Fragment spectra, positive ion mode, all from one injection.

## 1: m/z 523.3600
strong (>30%): 523.3602 [C28H52NaO7+ precursor]
medium (5-30%): 313.2731 [C19H37O3+] 267.1201 [C12H20NaO5+] 211.0942 [C9H16NaO4+]
weak (<5%): 314.2760 212.0977 209.0786 [C9H14NaO4+] 95.0856 [C7H11+] 89.0599 85.1013 [C6H13+] 83.0858 [C6H11+] 81.0701 [C6H9+] 71.0859 [C5H11+] 57.0704 [C4H9+]
-> Tentative composition C28H52NaO7+. It comes off at 319 s.

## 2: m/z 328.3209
strong (>30%): 328.3209 [C20H42NO2+ precursor] 133.0861 97.1013 [C7H13+] 89.0598 83.0857 [C6H11+] 81.0701 [C6H9+] 73.0287 [C3H5O2+] 71.0858 [C5H11+] 69.0703 [C5H9+] 57.0704 [C4H9+] 55.0548 [C4H7+]
medium (5-30%): 135.1169 [C10H15+ loss of C10H27NO2] 111.1171 [C8H15+] 95.0857 [C7H11+]
-> Likely formula C20H41NO2 ([M+H]+, ion C20H42NO2+). (p = 0.77). It comes off at 327 s.

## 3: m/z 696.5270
strong (>30%): 309.2784 [C20H37O2+]
medium (5-30%): 310.2816 133.0860 [C6H13O3+] 89.0599 [C4H9O2+]
-> Tentatively CCCCCCCCC=CCCCCCCCC(=O)OCCOCCOCCOCCOCCOCCOCCOCCOCCO or a related isomer (C36H70O11, [M+NH4]+). (p = 0.65). It comes off at 318 s.
Candidates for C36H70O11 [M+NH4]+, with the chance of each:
  CCCCCCCCC=CCCCCCCCC(=O)OCCOCCOCCOCCOCCOCCOCCOCCOCCO, p=65%
  not listed, p=35%

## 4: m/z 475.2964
strong (>30%): 363.1723 [C20H28O4P+ loss of C8H16] 307.1089 [C16H20O4P+ loss of C12H24] 251.0468 [C12H12O4P+]
medium (5-30%): 420.2391 419.2354 [C24H36O4P+ loss of C4H8] 364.1759 309.2787 308.1126 252.0501 133.0860 89.0598 57.0704 [C4H9+]
-> Likely formula C28H43O4P ([M+H]+, ion C28H44O4P+). (p = 0.88). It comes off at 324 s.
Candidates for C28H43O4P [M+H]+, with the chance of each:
  bis(2,4-ditert-butylphenyl) hydrogen phosphate, CC(C)(C)c1ccc(OP(=O)(O)Oc2ccc(C(C)(C)C)cc2C(C)(C)C)c(C(C)(C)C)c1, p=30%
  bis(2,6-ditert-butylphenyl) hydrogen phosphate, CC(C)(C)c1cccc(C(C)(C)C)c1OP(=O)(O)Oc1c(C(C)(C)C)cccc1C(C)(C)C, p=7%
  CC(C)(C)CC(C)(C)c1ccc(OP(=O)(O)Oc2ccc(C(C)(C)CC(C)(C)C)cc2)cc1, p=4%
  bis(3,5-ditert-butylphenyl) hydrogen phosphate, CC(C)(C)c1cc(OP(=O)(O)Oc2cc(C(C)(C)C)cc(C(C)(C)C)c2)cc(C(C)(C)C)c1, p=3%
  not listed, p=56%

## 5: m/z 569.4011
strong (>30%): 569.4020 [C30H58NaO8+ precursor] 300.2892 282.2792 133.0860 89.0598 60.0449
medium (5-30%): 312.3245 209.1173 [C12H17O3+] 109.1013 [C8H13+] 95.0856 [C7H11+] 81.0700 [C6H9+] 73.0287 [C3H5O2+] 71.0859 [C5H11+] 57.0704 [C4H9+]
-> Likely formula C30H58O8 ([M+Na]+, ion C30H58NaO8+). Another ion of the same compound would help confirm this. (p = 0.72). It comes off at 321 s.

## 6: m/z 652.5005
strong (>30%): 309.2784 [C20H37O2+]
medium (5-30%): 310.2816 133.0860 89.0598
-> Tentatively CCCCCCCCC=CCCCCCCCC(=O)OCCOCCOCCOCCOCCOCCOCCOCCO or a related isomer (C34H66O10, [M+NH4]+). (p = 0.59). It comes off at 319 s.
Candidates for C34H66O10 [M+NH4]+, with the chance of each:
  CCCCCCCCC=CCCCCCCCC(=O)OCCOCCOCCOCCOCCOCCOCCOCCO, p=59%
  not listed, p=41%

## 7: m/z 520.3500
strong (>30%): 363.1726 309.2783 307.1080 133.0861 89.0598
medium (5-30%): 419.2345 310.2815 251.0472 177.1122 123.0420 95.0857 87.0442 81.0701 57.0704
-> Low-mass fragments fit 95.0857 C7H11+, 89.0598 C4H9O2+, 87.0442 C4H7O2+, 81.0701 C6H9+, 57.0704 C4H9+. Possible markers: 89.0598 (polyethylene glycol unit). Formula: undetermined. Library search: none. It comes off at 324 s.

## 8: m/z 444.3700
strong (>30%): 153.0912 [C9H13O2+] 111.0805 [C7H11O+] 95.0492 [C6H7O+]
medium (5-30%): 427.3572 113.0598 [C6H9O2+] 96.0525 95.0855 [C7H11+] 93.0700 [C7H9+]
weak (<5%): 71.0859 [C5H11+] 57.0704 [C4H9+]
-> Tentative composition C25H50NO5+. (p = 0.69). It comes off at 324 s.

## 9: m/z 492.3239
strong (>30%): 419.2348 [C24H36O4P+ loss of C4H11N] 363.1724 [C20H28O4P+ loss of C8H19N] 307.1089 [C16H20O4P+ loss of C12H27N] 251.0467 [C12H12O4P+]
medium (5-30%): 476.2999 475.2970 [C28H44O4P+ loss of NH3] 456.3782 420.2384 364.1759 308.1124 57.0705 [C4H9+]
-> [M+NH4]+ of C28H43O4P; best candidate, uncertain: bis(2,4-ditert-butylphenyl) hydrogen phosphate, CC(C)(C)c1ccc(OP(=O)(O)Oc2ccc(C(C)(C)C)cc2C(C)(C)C)c(C(C)(C)C)c1. Class: Organic phosphoric acids and derivatives. (p = 0.63). It comes off at 324 s.
Candidates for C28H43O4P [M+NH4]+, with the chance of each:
  bis(2,4-ditert-butylphenyl) hydrogen phosphate, CC(C)(C)c1ccc(OP(=O)(O)Oc2ccc(C(C)(C)C)cc2C(C)(C)C)c(C(C)(C)C)c1, p=63%
  bis(2,6-ditert-butylphenyl) hydrogen phosphate, CC(C)(C)c1cccc(C(C)(C)C)c1OP(=O)(O)Oc1c(C(C)(C)C)cccc1C(C)(C)C, p=4%
  bis(3,5-ditert-butylphenyl) hydrogen phosphate, CC(C)(C)c1cc(OP(=O)(O)Oc2cc(C(C)(C)C)cc(C(C)(C)C)c2)cc(C(C)(C)C)c1, p=3%
  not listed, p=30%

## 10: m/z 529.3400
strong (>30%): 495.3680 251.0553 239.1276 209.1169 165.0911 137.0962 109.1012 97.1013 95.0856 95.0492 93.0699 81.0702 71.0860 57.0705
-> Low-mass fragments fit 109.1012 C8H13+, 97.1013 C7H13+, 95.0856 C7H11+, 93.0699 C7H9+, 81.0702 C6H9+, 71.0860 C5H11+, 57.0705 C4H9+. Tentative formulas, best first: C28H49O9+ (score 0.17, explains 95%). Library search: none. It comes off at 322 s.

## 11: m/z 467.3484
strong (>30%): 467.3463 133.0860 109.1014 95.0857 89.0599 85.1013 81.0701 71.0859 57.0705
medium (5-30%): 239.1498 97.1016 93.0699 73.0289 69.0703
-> Low-mass fragments fit 109.1014 C8H13+, 97.1016 C7H13+, 95.0857 C7H11+, 93.0699 C7H9+, 89.0599 C4H9O2+, 85.1013 C6H13+, 81.0701 C6H9+, 73.0289 C3H5O2+, 71.0859 C5H11+, 69.0703 C5H9+, 57.0705 C4H9+. Possible markers: 89.0599 (polyethylene glycol unit). Formula: undetermined. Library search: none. It comes off at 327 s.

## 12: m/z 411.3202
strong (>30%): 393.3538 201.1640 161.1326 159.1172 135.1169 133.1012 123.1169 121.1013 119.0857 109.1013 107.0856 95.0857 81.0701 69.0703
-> Low-mass fragments fit 161.1326 C12H17+, 159.1172 C12H15+, 135.1169 C10H15+, 133.1012 C10H13+, 123.1169 C9H15+, 121.1013 C9H13+, 119.0857 C9H11+, 109.1013 C8H13+, 107.0856 C8H11+, 95.0857 C7H11+, 81.0701 C6H9+, 69.0703 C5H9+. Tentative formulas, best first: C23H43N2O4+ (score 0.19, explains 95%). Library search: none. It comes off at 319 s.

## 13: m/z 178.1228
strong (>30%): 178.1226 [C11H16NO+ precursor] 119.0492 [C8H7O+ loss of C3H9N]
medium (5-30%): 91.0543 [C7H7+ loss of C4H9NO] 73.0288 58.0656 [C3H8N+ loss of C8H8O]
weak (<5%): 136.0867 120.0525 59.0734
-> Ion formula C11H16NO+; adduct and structure open. A better scan would help confirm this. (p = 0.98). It comes off at 326 s.
Candidates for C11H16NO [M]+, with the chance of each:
  (2-formylphenyl)methyl-trimethylazanium, C[N+](C)(C)Cc1ccccc1C=O, p=7%
  (3-formylphenyl)methyl-trimethylazanium, C[N+](C)(C)Cc1cccc(C=O)c1, p=4%
  not listed, p=89%

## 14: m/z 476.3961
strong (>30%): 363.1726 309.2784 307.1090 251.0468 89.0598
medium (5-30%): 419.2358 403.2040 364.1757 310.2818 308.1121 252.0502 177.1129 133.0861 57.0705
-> Likely formula C26H50O6 ([M+NH4]+, ion C26H54NO6+). Much of the strong signal is not assigned to this ion. It comes off at 322 s.

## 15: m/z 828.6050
strong (>30%): 309.2784 [C20H37O2+] 89.0599 [C4H9O2+]
medium (5-30%): 310.2817 184.0735 [C9H12O4+•] 177.1125 [C8H17O4+] 133.0860 [C6H13O3+]
weak (<5%): 95.0857 [C7H11+] 87.0443 [C4H7O2+] 69.0703 [C5H9+]
-> Tentatively CCCCCCCCC=CCCCCCCCC(=O)OCCOCCOCCOCCOCCOCCOCCOCCOCCOCCOCCOCCO or a related isomer (C42H82O14, [M+NH4]+). (p = 0.69). It comes off at 315 s.
Candidates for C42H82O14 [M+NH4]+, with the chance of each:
  CCCCCCCCC=CCCCCCCCC(=O)OCCOCCOCCOCCOCCOCCOCCOCCOCCOCCOCCOCCO, p=69%
  not listed, p=31%

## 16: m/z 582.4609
strong (>30%): 283.2629 [C18H35O2+]
medium (5-30%): 299.1388 284.2661 133.0861 [C6H13O3+] 101.0712 95.0856 [C7H11+] 89.0599 [C4H9O2+] 87.0442 [C4H7O2+] 85.1014 [C6H13+] 81.0702 [C6H9+] 71.0859 [C5H11+] 59.0608 57.0704 [C4H9+]
weak (<5%): 297.1225
-> Tentatively CCCCCCCCCCCCCCCC(=O)OCCOCCOCCOCCOCCOCCOCCO or a related isomer (C30H60O9, [M+NH4]+). (p = 0.69). It comes off at 317 s.
Candidates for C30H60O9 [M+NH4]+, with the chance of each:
  CCCCCCCCCCCCCCCC(=O)OCCOCCOCCOCCOCCOCCOCCO, p=69%
  not listed, p=31%

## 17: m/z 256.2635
strong (>30%): 256.2635 [C16H34NO+ precursor]
medium (5-30%): 239.1492 133.0862 97.1011 [C7H13+ loss of C9H21NO] 89.0598 84.0809 [C5H10N+ loss of C11H24O] 83.0857 [C6H11+ loss of C10H23NO] 70.0655 [C4H8N+ loss of C12H26O] 69.0702 [C5H9+ loss of C11H25NO] 57.0704 [C4H9+ loss of C12H25NO] 55.0548 [C4H7+]
weak (<5%): 238.2531 [C16H32N+ loss of H2O] 95.0855 [C7H11+ loss of C9H23NO] 71.0859 [C5H11+ loss of C11H23NO]
-> Likely formula C16H33NO ([M+H]+, ion C16H34NO+). (p = 0.71). It comes off at 326 s.

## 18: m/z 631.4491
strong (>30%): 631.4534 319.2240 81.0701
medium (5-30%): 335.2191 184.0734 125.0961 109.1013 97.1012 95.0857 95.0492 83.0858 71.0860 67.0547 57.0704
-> Low-mass fragments fit 109.1013 C8H13+, 97.1012 C7H13+, 95.0857 C7H11+, 83.0858 C6H11+, 81.0701 C6H9+, 71.0860 C5H11+, 67.0547 C5H7+, 57.0704 C4H9+. Formula: undetermined. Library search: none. It comes off at 316 s.

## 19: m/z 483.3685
strong (>30%): 483.3710 [C28H51O6+ precursor] 189.1123 [C9H17O4+] 125.0961 [C8H13O+] 107.0855 [C8H11+] 97.1013 [C7H13+] 95.0856 [C7H11+] 89.0598 85.1014 [C6H13+] 83.0858 [C6H11+] 81.0701 [C6H9+] 71.0859 [C5H11+] 67.0547 [C5H7+] 57.0704 [C4H9+] 55.0548 [C4H7+]
-> Tentative composition C28H51O6+. Possibly formed in the source. (p = 0.90). It comes off at 322 s.

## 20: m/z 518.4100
strong (>30%): 483.3681 [C28H51O6+ loss of H2O + NH3] 313.2732 [C19H37O3+] 245.1384 [C12H21O5+] 227.1281 [C12H19O4+] 189.1122 [C9H17O4+] 125.0962 [C8H13O+] 97.1013 [C7H13+]
medium (5-30%): 314.2766 171.1017 [C9H15O3+] 95.0856 [C7H11+] 83.0857 [C6H11+] 81.0701 [C6H9+] 71.0859 [C5H11+] 57.0704 [C4H9+]
-> Tentative composition C28H56NO7+. It comes off at 320 s.

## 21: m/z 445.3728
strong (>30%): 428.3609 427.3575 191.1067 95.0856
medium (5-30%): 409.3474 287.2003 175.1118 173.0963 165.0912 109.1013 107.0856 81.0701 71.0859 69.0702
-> Low-mass fragments fit 109.1013 C8H13+, 107.0856 C8H11+, 95.0856 C7H11+, 81.0701 C6H9+, 71.0859 C5H11+, 69.0702 C5H9+. Formula: undetermined. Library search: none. It comes off at 315 s.

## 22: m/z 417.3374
strong (>30%): 381.3143 [C27H41O+ loss of 2 H2O] 342.2874 341.2843 [C24H37O+ loss of C3H8O2] 143.0704 [C7H11O3+] 125.0598 [C7H9O2+] 97.0649 [C6H9O+] 69.0703 [C5H9+]
medium (5-30%): 239.2371 [C16H31O+ loss of C11H14O2] 109.1013 [C8H13+] 95.0856 [C7H11+] 85.1014 [C6H13+] 81.0701 [C6H9+] 71.0859 [C5H11+] 57.0704 [C4H9+]
-> Likely formula C27H44O3 ([M+H]+, ion C27H45O3+). (p = 0.75). It comes off at 319 s.
Candidates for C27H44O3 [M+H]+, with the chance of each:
  Calcitriol, C=C1C(=CC=C2CCCC3(C)C2CCC3C(C)CCCC(C)(C)O)CC(O)CC1O, p=11%
  Paricalcitol, CC(C=CC(C)C(C)(C)O)C1CCC2C(=CC=C3CC(O)CC(O)C3)CCCC21C, p=5%
  C=C1CCC(O)C(O)C1=CC=C1CCCC2(C)C1CCC2C(C)CCCC(C)(C)O, p=4%
  Secalciferol, C=C1CCC(O)CC1=CC=C1CCCC2(C)C1CCC2C(C)CCC(O)C(C)(C)O, p=3%
  not listed, p=77%

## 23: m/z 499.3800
strong (>30%): 325.2732 [C20H37O3+ loss of C12H14O] 209.1175 [C12H17O3+] 191.1792 [C14H23+] 191.1068 [C12H15O2+] 189.1639 [C14H21+] 175.1483 [C13H19+] 143.0704 [C7H11O3+] 125.0599 [C7H9O2+] 97.0649 [C6H9O+] 95.0856 [C7H11+] 87.0442 [C4H7O2+] 81.0701 [C6H9+] 69.0703 [C5H9+] 57.0704 [C4H9+]
-> Tentative composition C32H51O4+. A better scan would help confirm this. (p = 0.77). It comes off at 316 s.

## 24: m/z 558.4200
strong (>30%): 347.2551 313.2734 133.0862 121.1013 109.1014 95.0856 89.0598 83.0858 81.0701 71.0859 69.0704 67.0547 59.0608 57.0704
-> Low-mass fragments fit 121.1013 C9H13+, 109.1014 C8H13+, 95.0856 C7H11+, 89.0598 C4H9O2+, 83.0858 C6H11+, 81.0701 C6H9+, 71.0859 C5H11+, 69.0704 C5H9+, 67.0547 C5H7+, 59.0608 C2H7N2+, 57.0704 C4H9+. Possible markers: 89.0598 (polyethylene glycol unit). Formula: undetermined. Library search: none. It comes off at 317 s.

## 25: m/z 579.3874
strong (>30%): 579.3854 [C31H56NaO8+ precursor]
medium (5-30%): 267.1202 [C12H20NaO5+] 133.0860 95.0855 [C7H11+] 89.0599 87.0443 [C4H7O2+] 85.1010 [C6H13+] 81.0702 [C6H9+] 71.0859 [C5H11+] 57.0704 [C4H9+]
weak (<5%): 151.1114 [C10H15O+] 109.1010 [C8H13+] 107.0852 [C8H11+] 59.0494 [C3H7O+]
-> Likely formula C31H56O8 ([M+Na]+, ion C31H56NaO8+). A better scan would help confirm this. (p = 0.77). It comes off at 320 s.

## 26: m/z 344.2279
strong (>30%): 163.0756 [C10H11O2+ loss of C4H23NO6] 133.0860 [C6H13O3+] 105.0336 [C7H5O+] 89.0599 [C4H9O2+]
medium (5-30%): 327.2013 [C14H31O8+ loss of NH3] 177.1124 [C8H17O4+ loss of C6H17NO4] 164.0791 106.0368
-> Likely heptaethylene glycol, OCCOCCOCCOCCOCCOCCOCCO (C14H30O8, [M+NH4]+). (p = 0.89). It comes off at 326 s.
Candidates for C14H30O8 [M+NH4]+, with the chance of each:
  heptaethylene glycol, OCCOCCOCCOCCOCCOCCOCCO, p=89%
  not listed, p=11%

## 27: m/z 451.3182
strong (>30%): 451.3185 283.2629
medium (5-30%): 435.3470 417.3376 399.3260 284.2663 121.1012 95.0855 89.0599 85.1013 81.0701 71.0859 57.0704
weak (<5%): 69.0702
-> Low-mass fragments fit 121.1012 C9H13+, 95.0855 C7H11+, 89.0599 C4H9O2+, 85.1013 C6H13+, 81.0701 C6H9+, 71.0859 C5H11+, 57.0704 C4H9+. Tentative formulas, best first: C30H43O3+ (score 0.40, explains 81%); C25H43N2O5+ (score 0.28, explains 74%). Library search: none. It comes off at 318 s.

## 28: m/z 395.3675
strong (>30%): 395.3677 [C29H47+ precursor] 159.1170 [C12H15+] 147.1170 [C11H15+] 145.1014 [C11H13+] 133.1012 [C10H13+] 109.1014 [C8H13+] 95.0856 [C7H11+] 89.0598 85.1014 [C6H13+] 81.0701 [C6H9+] 71.0859 [C5H11+] 69.0703 [C5H9+] 57.0704 [C4H9+]
medium (5-30%): 97.1013 [C7H13+]
-> Likely formula C29H50O2 ([M+H-2H2O]+, ion C29H47+). (p = 0.86). It comes off at 324 s.

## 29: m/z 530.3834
strong (>30%): 453.3363 [C30H45O3+ loss of C2H7NO2] 251.0553 203.1435 [C14H19O+] 191.1796 [C14H23+] 185.1327 [C14H17+] 173.1174 [C9H17O3+] 121.1012 [C9H13+] 109.1014 [C8H13+] 95.0856 [C7H11+] 83.0858 [C6H11+] 81.0701 [C6H9+] 71.0495 [C4H7O+] 57.0704 [C4H9+]
medium (5-30%): 189.1640 [C14H21+]
-> Likely formula C32H48O5 ([M+NH4]+, ion C32H52NO5+). A better scan would help confirm this. (p = 0.90). It comes off at 317 s.

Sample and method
Sample origin: Homo sapiens
Acquired on: Q Exactive
Time: day 2
Extract: ethanol-water (9:1)
Method: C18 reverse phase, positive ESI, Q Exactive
Material: feces
